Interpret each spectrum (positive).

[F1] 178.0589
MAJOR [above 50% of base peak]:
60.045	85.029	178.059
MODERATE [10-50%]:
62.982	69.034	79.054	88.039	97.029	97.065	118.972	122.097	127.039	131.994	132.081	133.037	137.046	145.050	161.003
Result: Neutral losses: CH3NO to 133.037. Low-mass fragments fit 137.046 C5H5N4O+, 127.039 C6H7O3+, 97.029 C5H5O2+, 88.039 C3H6NO2+, 85.029 C4H5O2+, 69.034 C4H5O+, 60.045 C2H6NO+. No confident formula. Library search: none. Eluted at 20 s.

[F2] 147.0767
MAJOR [above 50% of base peak]:
84.045 [C4H6NO+]	84.081	130.050 [C5H8NO3+]
MODERATE [10-50%]:
74.024 [C2H4NO2+]	130.087
MINOR [below 10%]:
85.048	85.084	101.071 [C4H9N2O+]	102.055 [C4H8NO2+]	104.071	131.054	147.077 [precursor]
Result: Likely Glutamine, NC(=O)CCC(N)C(=O)O (C5H10N2O3, [M+H]+). Eluted at 18 s.
Possible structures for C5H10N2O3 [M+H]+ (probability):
- Glutamine, NC(=O)CCC(N)C(=O)O: 89%
- not listed: 11%

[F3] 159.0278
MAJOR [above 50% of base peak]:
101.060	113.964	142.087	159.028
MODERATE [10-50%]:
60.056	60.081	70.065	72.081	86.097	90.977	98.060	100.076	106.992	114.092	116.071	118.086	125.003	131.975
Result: Tentative composition C5H4N4NaO+. This ion alone may not settle the call. Some main peaks are unassigned, so the spectrum may be mixed. Eluted at 21 s.

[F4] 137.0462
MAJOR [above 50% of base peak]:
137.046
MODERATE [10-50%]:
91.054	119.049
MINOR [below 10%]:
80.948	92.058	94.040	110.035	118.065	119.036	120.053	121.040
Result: Ion formula C5H5N4O+; adduct and structure open. Eluted at 20 s.

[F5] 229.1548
MAJOR [above 50% of base peak]:
229.155 [precursor]
MODERATE [10-50%]:
142.087 [C7H12NO2+]
MINOR [below 10%]:
58.066 [C3H8N+]	60.081 [C3H10N+]	70.065 [C4H8N+]	86.097 [C5H12N+]	98.096 [C6H12N+]	113.035 [C4H5N2O2+]	114.055 [C5H8NO2+]	114.066	124.076 [C7H10NO+]	128.107	143.090	156.040	170.081 [C8H12NO3+]	188.067
Result: [M]+ of C11H21N2O3; best candidate, uncertain: Tmap, CC(C(=O)N1CCCC1C(=O)[O-])[N+](C)(C)C. Eluted at 21 s.
Possible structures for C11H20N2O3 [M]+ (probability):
- Tmap, CC(C(=O)N1CCCC1C(=O)[O-])[N+](C)(C)C: 68%
- not listed: 32%

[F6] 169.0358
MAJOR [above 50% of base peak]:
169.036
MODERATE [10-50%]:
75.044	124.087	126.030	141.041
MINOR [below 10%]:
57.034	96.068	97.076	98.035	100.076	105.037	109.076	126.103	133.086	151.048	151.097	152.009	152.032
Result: [M+H]+ of C5H4N4O3; best candidate, uncertain: Uric acid, O=c1[nH]c(=O)c2[nH]c(O)nc2[nH]1. Eluted at 20 s.

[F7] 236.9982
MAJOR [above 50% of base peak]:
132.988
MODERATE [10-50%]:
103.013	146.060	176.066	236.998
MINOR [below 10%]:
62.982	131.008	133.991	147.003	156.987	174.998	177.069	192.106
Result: Reads as inorganic or metal-containing ion. This scan alone may not settle the call. Eluted at 21 s.

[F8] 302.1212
MAJOR [above 50% of base peak]:
302.121 [precursor]
MODERATE [10-50%]:
135.003	143.032 [C4H8NaO4+]	182.079 [C7H13NNaO3+]
MINOR [below 10%]:
80.948	118.086 [C5H12NO2+]	140.069 [C5H11NNaO2+]	162.050	164.921	191.041	201.061	202.069 [C6H13NNaO5+]	204.100	222.110 [C10H17NNaO3+]	240.121 [C10H19NNaO4+]	258.131 [C10H21NNaO5+]	266.100	284.111 [C11H19NNaO6+]
Result: Likely CC(C)C(NC(C=O)C(O)C(O)C(O)CO)C(=O)O or a close isomer (C11H21NO7, [M+Na]+). Eluted at 18 s.
Possible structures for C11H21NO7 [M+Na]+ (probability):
- CC(C)C(NC(C=O)C(O)C(O)C(O)CO)C(=O)O: 38%
- CC(C)C(NC1OC(CO)C(O)C(O)C1O)C(=O)O: 3%
- not listed: 59%

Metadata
Organism: Homo sapiens
Instrument: Q Exactive
Study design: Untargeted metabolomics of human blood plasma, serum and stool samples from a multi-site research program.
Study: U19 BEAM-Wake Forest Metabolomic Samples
Keywords: Serum, Plasma, Fecal
